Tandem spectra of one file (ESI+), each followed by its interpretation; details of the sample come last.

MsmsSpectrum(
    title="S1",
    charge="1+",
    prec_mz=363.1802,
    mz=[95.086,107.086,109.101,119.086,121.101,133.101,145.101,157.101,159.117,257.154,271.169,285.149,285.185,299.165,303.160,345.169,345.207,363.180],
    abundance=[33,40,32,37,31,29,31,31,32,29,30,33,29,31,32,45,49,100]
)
C20H27O6+; most likely C20H26O6 as [M+H]+. No structure assigned. tR 525 s.
Peak formulas, by exact mass: m/z 363.180 C20H27O6+ (precursor); m/z 345.169 C20H25O5+ loss of H2O; m/z 303.160 C18H23O4+ loss of C2H4O2; m/z 299.165 C19H23O3+ loss of CH2O2 + H2O; m/z 285.185 C19H25O2+ loss of CH2O4; m/z 285.149 C18H21O3+ loss of C2H6O3; m/z 271.169 C18H23O2+ loss of C2H4O4; m/z 257.154 C17H21O2+; m/z 159.117 C12H15+; m/z 157.101 C12H13+; m/z 133.101 C10H13+; m/z 121.101 C9H13+; m/z 119.086 C9H11+; m/z 109.101 C8H13+; m/z 107.086 C8H11+; m/z 95.086 C7H11+

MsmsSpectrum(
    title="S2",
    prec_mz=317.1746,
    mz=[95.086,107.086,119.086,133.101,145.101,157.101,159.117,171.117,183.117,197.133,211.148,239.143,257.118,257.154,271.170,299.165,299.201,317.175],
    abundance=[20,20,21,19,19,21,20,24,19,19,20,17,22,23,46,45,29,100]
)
C19H25O4+; most likely C19H24O4 as [M+H]+. No structure assigned. tR 530 s.
Peak formulas, by exact mass: m/z 317.175 C19H25O4+ (precursor); m/z 299.165 C19H23O3+ loss of H2O; m/z 271.170 C18H23O2+ loss of CH2O2; m/z 257.154 C17H21O2+ loss of C2H4O2; m/z 257.118 C16H17O3+ loss of C3H8O; m/z 239.143 C17H19O+ loss of C2H6O3; m/z 211.148 C16H19+; m/z 197.133 C15H17+; m/z 183.117 C14H15+; m/z 171.117 C13H15+; m/z 159.117 C12H15+; m/z 157.101 C12H13+; m/z 133.101 C10H13+; m/z 119.086 C9H11+; m/z 107.086 C8H11+; m/z 95.086 C7H11+

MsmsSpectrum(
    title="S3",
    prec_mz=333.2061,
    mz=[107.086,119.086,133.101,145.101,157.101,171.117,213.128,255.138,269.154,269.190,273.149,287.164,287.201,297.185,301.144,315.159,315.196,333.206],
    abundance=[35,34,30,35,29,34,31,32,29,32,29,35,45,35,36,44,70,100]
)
C20H29O4+; most likely C20H28O4 as [M+H]+. No structure assigned. tR 531 s.
Peak formulas, by exact mass: m/z 333.206 C20H29O4+ (precursor); m/z 315.196 C20H27O3+ loss of H2O; m/z 297.185 C20H25O2+ loss of 2 H2O; m/z 287.201 C19H27O2+ loss of CH2O2; m/z 287.164 C18H23O3+ loss of C2H6O; m/z 273.149 C17H21O3+ loss of C3H8O; m/z 269.190 C19H25O+ loss of CH2O2 + H2O; m/z 269.154 C18H21O2+ loss of C2H8O2; m/z 255.138 C17H19O2+ loss of C3H10O2; m/z 213.128 C15H17O+; m/z 171.117 C13H15+; m/z 157.101 C12H13+; m/z 133.101 C10H13+; m/z 119.086 C9H11+; m/z 107.086 C8H11+

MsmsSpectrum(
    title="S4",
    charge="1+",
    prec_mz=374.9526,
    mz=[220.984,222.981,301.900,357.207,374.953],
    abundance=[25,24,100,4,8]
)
Tentative formulas, best first: C16H9BrClN2O2+ 0.48. tR 537 s.

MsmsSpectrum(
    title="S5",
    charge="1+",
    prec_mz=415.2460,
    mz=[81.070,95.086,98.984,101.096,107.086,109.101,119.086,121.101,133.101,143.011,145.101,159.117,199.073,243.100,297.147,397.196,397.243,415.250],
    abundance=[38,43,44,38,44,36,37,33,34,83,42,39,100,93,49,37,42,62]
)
[M+H]+ of C18H39O8P; probably bis(2-butoxyethyl) 2-(3-hydroxybutoxy)ethyl phosphate, CCCCOCCOP(=O)(OCCOCCCC)OCCOCCC(C)O or a near isomer. tR 543 s.
Peak formulas, by exact mass: m/z 415.250 C18H40O8P+ (precursor); m/z 297.147 C12H26O6P+; m/z 243.100 C8H20O6P+; m/z 199.073 C6H16O5P+; m/z 159.117 C12H15+; m/z 143.011 C2H8O5P+; m/z 133.101 C10H13+; m/z 121.101 C9H13+; m/z 119.086 C9H11+; m/z 109.101 C8H13+; m/z 107.086 C8H11+; m/z 101.096 C6H13O+; m/z 98.984 H4O4P+; m/z 95.086 C7H11+; m/z 81.070 C6H9+

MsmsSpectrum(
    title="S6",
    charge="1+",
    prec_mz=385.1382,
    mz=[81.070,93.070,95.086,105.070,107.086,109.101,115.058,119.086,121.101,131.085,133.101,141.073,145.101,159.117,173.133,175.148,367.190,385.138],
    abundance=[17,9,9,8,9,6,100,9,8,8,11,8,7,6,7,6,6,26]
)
Low-mass fragments fit 173.133 C13H17+, 159.117 C12H15+, 133.101 C10H13+, 131.085 C10H11+, 121.101 C9H13+, 119.086 C9H11+, 109.101 C8H13+, 107.086 C8H11+, 105.070 C8H9+, 95.086 C7H11+, 93.070 C7H9+, 81.070 C6H9+. tR 544 s.

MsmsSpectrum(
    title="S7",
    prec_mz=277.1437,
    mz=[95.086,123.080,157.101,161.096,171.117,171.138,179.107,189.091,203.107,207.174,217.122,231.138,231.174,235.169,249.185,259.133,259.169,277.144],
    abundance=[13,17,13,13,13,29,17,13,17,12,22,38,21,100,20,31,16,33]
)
The ion is C16H21O4+. tR 544 s.
Peak formulas, by exact mass: m/z 277.144 C16H21O4+ (precursor); m/z 259.133 C16H19O3+ loss of H2O; m/z 231.138 C15H19O2+ loss of CH2O2; m/z 217.122 C14H17O2+ loss of C2H4O2; m/z 203.107 C13H15O2+ loss of C3H6O2; m/z 189.091 C12H13O2+ loss of C4H8O2; m/z 179.107 C11H15O2+ loss of C5H6O2; m/z 171.117 C13H15+; m/z 161.096 C11H13O+; m/z 157.101 C12H13+; m/z 123.080 C8H11O+; m/z 95.086 C7H11+

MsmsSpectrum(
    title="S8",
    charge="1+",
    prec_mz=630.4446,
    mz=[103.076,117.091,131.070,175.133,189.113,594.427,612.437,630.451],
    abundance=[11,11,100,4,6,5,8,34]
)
Best ion formula, uncertain: C36H60N3O6+. tR 549 s.
Possible structures (probability): CCC1C=CCCC2(CC3CCC4C(C(=O)OCCCCCCCCCCCCCC(=O)O)C5(CCCC(C)O5)NC(=[N+]34)N2)O1 as [M+H]+ (0.07); CC1NC(CC(CC=O)C2CCCC(CO)CCC(O)(CC(=O)O)CNC3(C)CCNC(Cc4cccc(c4)C2)C3)CCC1O as [M+H]+ (in silico) (0.05); not listed (0.88)
Peak formulas, by exact mass: m/z 630.451 C36H60N3O6+ (precursor); m/z 612.437 C36H58N3O5+ loss of H2O; m/z 594.427 C36H56N3O4+ loss of 2 H2O; m/z 189.113 C9H17O4+; m/z 131.070 C6H11O3+; m/z 117.091 C6H13O2+; m/z 103.076 C5H11O2+

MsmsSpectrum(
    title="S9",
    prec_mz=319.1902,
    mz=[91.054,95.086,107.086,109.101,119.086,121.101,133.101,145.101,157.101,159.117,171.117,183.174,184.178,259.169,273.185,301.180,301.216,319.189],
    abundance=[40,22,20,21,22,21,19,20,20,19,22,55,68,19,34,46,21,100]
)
The ion is C19H27O4+. tR 550 s.
Peak formulas, by exact mass: m/z 319.189 C19H27O4+ (precursor); m/z 301.180 C19H25O3+ loss of H2O; m/z 273.185 C18H25O2+ loss of CH2O2; m/z 259.169 C17H23O2+ loss of C2H4O2; m/z 183.174 C12H23O+; m/z 171.117 C13H15+; m/z 159.117 C12H15+; m/z 157.101 C12H13+; m/z 133.101 C10H13+; m/z 121.101 C9H13+; m/z 119.086 C9H11+; m/z 109.101 C8H13+; m/z 107.086 C8H11+; m/z 95.086 C7H11+; m/z 91.054 C7H7+

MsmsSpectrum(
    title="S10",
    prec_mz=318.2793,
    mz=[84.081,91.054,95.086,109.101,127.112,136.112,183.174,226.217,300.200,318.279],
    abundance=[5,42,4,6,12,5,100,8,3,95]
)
C21H36NO+; most likely C21H36NO as [M]+. No structure assigned. Class: Benzene and substituted derivatives. tR 551 s.
Possible structures for C21H36NO [M]+ (probability): CCCCCCCC(=O)CCCC[N+](C)(C)Cc1ccccc1 (in silico) (0.19); not listed (0.81)
Peak formulas, by exact mass: m/z 318.279 C21H36NO+ (precursor); m/z 226.217 C14H28NO+ loss of C7H8; m/z 183.174 C12H23O+; m/z 136.112 C9H14N+; m/z 127.112 C8H15O+; m/z 109.101 C8H13+; m/z 91.054 C7H7+; m/z 84.081 C5H10N+

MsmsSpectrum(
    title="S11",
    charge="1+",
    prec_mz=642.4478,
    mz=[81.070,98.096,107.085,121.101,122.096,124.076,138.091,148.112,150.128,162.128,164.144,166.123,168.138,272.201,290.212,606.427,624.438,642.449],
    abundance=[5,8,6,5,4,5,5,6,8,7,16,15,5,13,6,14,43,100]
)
Best ion formula, uncertain: C37H60N3O6+. tR 552 s.
Peak formulas, by exact mass: m/z 642.449 C37H60N3O6+ (precursor); m/z 624.438 C37H58N3O5+ loss of H2O; m/z 606.427 C37H56N3O4+ loss of 2 H2O; m/z 290.212 C18H28NO2+; m/z 272.201 C18H26NO+; m/z 168.138 C10H18NO+; m/z 166.123 C10H16NO+; m/z 164.144 C11H18N+; m/z 162.128 C11H16N+; m/z 150.128 C10H16N+; m/z 148.112 C10H14N+; m/z 138.091 C8H12NO+; m/z 124.076 C7H10NO+; m/z 122.096 C8H12N+; m/z 121.101 C9H13+; m/z 107.085 C8H11+; m/z 98.096 C6H12N+; m/z 81.070 C6H9+

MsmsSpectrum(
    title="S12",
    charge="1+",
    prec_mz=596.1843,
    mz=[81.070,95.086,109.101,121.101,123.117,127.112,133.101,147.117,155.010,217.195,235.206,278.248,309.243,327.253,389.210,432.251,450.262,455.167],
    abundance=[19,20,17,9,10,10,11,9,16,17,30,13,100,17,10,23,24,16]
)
Neutral losses: C2H8NO4P to 455.167. Low-mass fragments fit 147.117 C11H15+, 133.101 C10H13+, 127.112 C8H15O+, 123.117 C9H15+, 121.101 C9H13+, 109.101 C8H13+, 95.086 C7H11+, 81.070 C6H9+. tR 554 s.

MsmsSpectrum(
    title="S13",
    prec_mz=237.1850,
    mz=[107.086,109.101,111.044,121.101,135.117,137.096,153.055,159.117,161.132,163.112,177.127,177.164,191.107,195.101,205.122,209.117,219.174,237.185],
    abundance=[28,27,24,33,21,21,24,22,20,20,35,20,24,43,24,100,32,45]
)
C15H25O2+; most likely C15H24O2 as [M+H]+. No structure assigned. tR 556 s.
Possible structures for C15H24O2 [M+H]+ (probability): Isoacoron, CC1CCC2(CC1=O)C(C)CC(=O)C2C(C)C (0.13); not listed (0.87)
Peak formulas, by exact mass: m/z 237.185 C15H25O2+ (precursor); m/z 219.174 C15H23O+ loss of H2O; m/z 177.164 C13H21+ loss of C2H4O2; m/z 177.127 C12H17O+ loss of C3H8O; m/z 163.112 C11H15O+ loss of C4H10O; m/z 161.132 C12H17+ loss of C3H8O2; m/z 159.117 C12H15+ loss of C3H10O2; m/z 137.096 C9H13O+; m/z 135.117 C10H15+; m/z 121.101 C9H13+; m/z 111.044 C6H7O2+; m/z 109.101 C8H13+; m/z 107.086 C8H11+

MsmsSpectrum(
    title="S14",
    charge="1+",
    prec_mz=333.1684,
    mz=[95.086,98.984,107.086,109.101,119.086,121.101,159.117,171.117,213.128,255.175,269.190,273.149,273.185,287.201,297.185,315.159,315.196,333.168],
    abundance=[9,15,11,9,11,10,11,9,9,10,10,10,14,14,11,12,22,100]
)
Neutral losses: H2O to 315.159. Low-mass fragments fit 171.117 C13H15+, 159.117 C12H15+, 121.101 C9H13+, 119.086 C9H11+, 109.101 C8H13+, 107.086 C8H11+, 95.086 C7H11+. tR 558 s.

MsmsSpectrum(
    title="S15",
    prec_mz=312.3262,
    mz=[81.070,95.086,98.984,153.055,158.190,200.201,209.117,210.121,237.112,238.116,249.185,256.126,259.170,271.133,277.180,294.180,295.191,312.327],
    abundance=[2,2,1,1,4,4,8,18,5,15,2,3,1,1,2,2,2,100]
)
Best ion formula, uncertain: C20H42NO+. tR 560 s.

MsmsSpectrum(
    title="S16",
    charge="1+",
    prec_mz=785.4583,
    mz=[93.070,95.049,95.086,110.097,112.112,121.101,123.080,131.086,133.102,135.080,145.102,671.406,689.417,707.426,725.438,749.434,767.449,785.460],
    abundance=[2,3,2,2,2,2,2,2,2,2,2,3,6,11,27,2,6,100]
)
Neutral losses: H2O to 767.449, C2H4O2 to 725.438. Low-mass fragments fit 135.080 C9H11O+, 133.102 C10H13+, 131.086 C10H11+, 123.080 C8H11O+, 121.101 C9H13+, 112.112 C7H14N+, 110.097 C7H12N+, 95.086 C7H11+, 95.049 C6H7O+, 93.070 C7H9+. tR 560 s.

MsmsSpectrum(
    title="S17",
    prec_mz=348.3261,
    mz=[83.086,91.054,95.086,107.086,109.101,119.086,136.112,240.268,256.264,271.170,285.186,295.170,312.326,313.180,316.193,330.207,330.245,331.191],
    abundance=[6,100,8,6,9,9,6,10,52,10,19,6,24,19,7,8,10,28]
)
Low-mass fragments fit 136.112 C9H14N+, 119.086 C9H11+, 109.101 C8H13+, 107.086 C8H11+, 95.086 C7H11+, 91.054 C7H7+, 83.086 C6H11+. Tentative formulas, best first: C23H42NO+ 0.38. tR 571 s.

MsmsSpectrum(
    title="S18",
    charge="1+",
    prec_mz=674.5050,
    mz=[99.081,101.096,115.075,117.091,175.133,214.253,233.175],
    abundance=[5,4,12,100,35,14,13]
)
[M+NH4]+ of C33H68O12, probably PPG (11), CC(O)COC(C)COC(C)COC(C)COC(C)COC(C)COC(C)COC(C)COC(C)COC(C)COC(C)CO. Class: Organooxygen compounds. tR 571 s.
Possible structures for C33H68O12 [M+NH4]+ (probability): PPG (11), CC(O)COC(C)COC(C)COC(C)COC(C)COC(C)COC(C)COC(C)COC(C)COC(C)COC(C)CO (0.70); not listed (0.30)
Peak formulas, by exact mass: m/z 233.175 C12H25O4+; m/z 214.253 C14H32N+; m/z 175.133 C9H19O3+; m/z 117.091 C6H13O2+; m/z 115.075 C6H11O2+; m/z 101.096 C6H13O+; m/z 99.081 C6H11O+

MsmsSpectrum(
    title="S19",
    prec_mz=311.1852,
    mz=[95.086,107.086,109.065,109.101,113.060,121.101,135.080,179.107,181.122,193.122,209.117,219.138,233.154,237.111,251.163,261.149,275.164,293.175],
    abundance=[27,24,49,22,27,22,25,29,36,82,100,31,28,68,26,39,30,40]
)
C17H27O5+; most likely C17H26O5 as [M+H]+. No structure assigned. tR 571 s.
Peak formulas, by exact mass: m/z 293.175 C17H25O4+ loss of H2O; m/z 275.164 C17H23O3+ loss of 2 H2O; m/z 261.149 C16H21O3+ loss of CH6O2; m/z 251.163 C15H23O3+ loss of C2H4O2; m/z 233.154 C15H21O2+ loss of C2H6O3; m/z 219.138 C14H19O2+ loss of C3H8O3; m/z 209.117 C12H17O3+; m/z 193.122 C12H17O2+; m/z 181.122 C11H17O2+; m/z 179.107 C11H15O2+; m/z 135.080 C9H11O+; m/z 121.101 C9H13+; m/z 113.060 C6H9O2+; m/z 109.101 C8H13+; m/z 109.065 C7H9O+; m/z 107.086 C8H11+; m/z 95.086 C7H11+

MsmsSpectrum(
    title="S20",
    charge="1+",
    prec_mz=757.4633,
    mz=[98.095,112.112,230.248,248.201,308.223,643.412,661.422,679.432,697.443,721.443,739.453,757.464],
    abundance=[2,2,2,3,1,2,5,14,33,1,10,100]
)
C42H65N2O10+; most likely C42H64N2O10 as [M+H]+. No structure assigned. tR 576 s.
Possible structures for C42H64N2O10 [M+H]+ (probability): CNCCNCC1(O)C2OC(=O)C=C2C2C(CC3(O)C2(C)CCC2C3(O)CC3CC(C(C)C4CCCC4)CCC4C(O)CCC2(C=O)C34OC(C)=O)C1O (in silico) (0.05); CNCCNCC1(O)C2OC(=O)C=C2C2C(CC3(OC(C)=O)C2(C)CCC2C3(O)CC3CC(C(C)C4CCCC4)CCC4C(O)CCC2(C=O)C34O)C1O (in silico) (0.03); CNCCNCC1(O)C2OC(=O)C=C2C2C(CC3(O)C2(C)CCC2C3(O)CC3CC(C(C)C4CCCC4)CCC4C(OC(C)=O)CCC2(C=O)C34O)C1O (in silico) (0.03); not listed (0.89)
Peak formulas, by exact mass: m/z 757.464 C42H65N2O10+ (precursor); m/z 739.453 C42H63N2O9+ loss of H2O; m/z 697.443 C40H61N2O8+ loss of C2H4O2; m/z 679.432 C40H59N2O7+ loss of C2H6O3; m/z 661.422 C40H57N2O6+ loss of C2H8O4; m/z 643.412 C40H55N2O5+; m/z 248.201 C16H26NO+; m/z 230.248 C14H32NO+; m/z 112.112 C7H14N+

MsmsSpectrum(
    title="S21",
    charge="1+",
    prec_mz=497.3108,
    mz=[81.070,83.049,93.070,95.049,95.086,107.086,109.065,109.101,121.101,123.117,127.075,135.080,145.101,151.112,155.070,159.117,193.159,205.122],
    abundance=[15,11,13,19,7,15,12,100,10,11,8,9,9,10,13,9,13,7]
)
C27H45O8+; most likely C27H44O8 as [M+H]+. No structure assigned. tR 578 s.
Peak formulas, by exact mass: m/z 205.122 C13H17O2+; m/z 193.159 C13H21O+; m/z 159.117 C12H15+; m/z 155.070 C8H11O3+; m/z 151.112 C10H15O+; m/z 135.080 C9H11O+; m/z 127.075 C7H11O2+; m/z 123.117 C9H15+; m/z 121.101 C9H13+; m/z 109.101 C8H13+; m/z 109.065 C7H9O+; m/z 107.086 C8H11+; m/z 95.086 C7H11+; m/z 95.049 C6H7O+; m/z 93.070 C7H9+; m/z 83.049 C5H7O+; m/z 81.070 C6H9+

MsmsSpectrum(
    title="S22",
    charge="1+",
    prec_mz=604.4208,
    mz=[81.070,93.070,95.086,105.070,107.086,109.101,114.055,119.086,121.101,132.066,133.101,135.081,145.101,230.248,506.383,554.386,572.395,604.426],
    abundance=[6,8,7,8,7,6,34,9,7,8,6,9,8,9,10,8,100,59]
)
Neutral losses: CH4O to 572.395. Tentative formulas, best first: C35H58NO7+ 0.87. Under C35H58NO7+: main product ions: 572.395 C34H54NO6+, 506.383 C30H52NO5+, 230.248 C14H32NO+, 135.081 C9H11O+, 133.101 C10H13+, 121.101 C9H13+, 119.086 C9H11+, 109.101 C8H13+, 107.086 C8H11+, 105.070 C8H9+, 95.086 C7H11+, 93.070 C7H9+, 81.070 C6H9+. tR 578 s.

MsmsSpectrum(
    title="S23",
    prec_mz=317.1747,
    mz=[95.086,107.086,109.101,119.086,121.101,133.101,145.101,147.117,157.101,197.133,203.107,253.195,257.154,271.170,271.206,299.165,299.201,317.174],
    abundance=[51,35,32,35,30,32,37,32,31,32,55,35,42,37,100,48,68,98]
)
The ion is C19H25O4+. tR 580 s.
Peak formulas, by exact mass: m/z 317.174 C19H25O4+ (precursor); m/z 299.165 C19H23O3+ loss of H2O; m/z 271.170 C18H23O2+ loss of CH2O2; m/z 257.154 C17H21O2+ loss of C2H4O2; m/z 203.107 C13H15O2+; m/z 197.133 C15H17+; m/z 157.101 C12H13+; m/z 147.117 C11H15+; m/z 133.101 C10H13+; m/z 121.101 C9H13+; m/z 119.086 C9H11+; m/z 109.101 C8H13+; m/z 107.086 C8H11+; m/z 95.086 C7H11+

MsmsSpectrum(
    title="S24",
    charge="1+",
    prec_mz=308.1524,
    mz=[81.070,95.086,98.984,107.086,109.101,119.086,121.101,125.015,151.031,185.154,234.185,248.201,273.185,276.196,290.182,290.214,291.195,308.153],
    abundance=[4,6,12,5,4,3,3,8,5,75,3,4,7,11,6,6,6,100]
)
Low-mass fragments fit 107.086 C8H11+, 95.086 C7H11+, 81.070 C6H9+. Tentative formulas, best first: C13H26NO5S+ 0.09. tR 584 s.

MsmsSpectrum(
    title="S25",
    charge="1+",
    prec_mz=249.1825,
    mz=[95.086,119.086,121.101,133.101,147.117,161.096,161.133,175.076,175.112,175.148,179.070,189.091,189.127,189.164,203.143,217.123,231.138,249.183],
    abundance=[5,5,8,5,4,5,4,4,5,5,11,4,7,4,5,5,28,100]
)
Best ion formula, uncertain: C14H26NaO2+. tR 584 s.

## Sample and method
Source given for the study: environmental samples
MS platform: Q Exactive
This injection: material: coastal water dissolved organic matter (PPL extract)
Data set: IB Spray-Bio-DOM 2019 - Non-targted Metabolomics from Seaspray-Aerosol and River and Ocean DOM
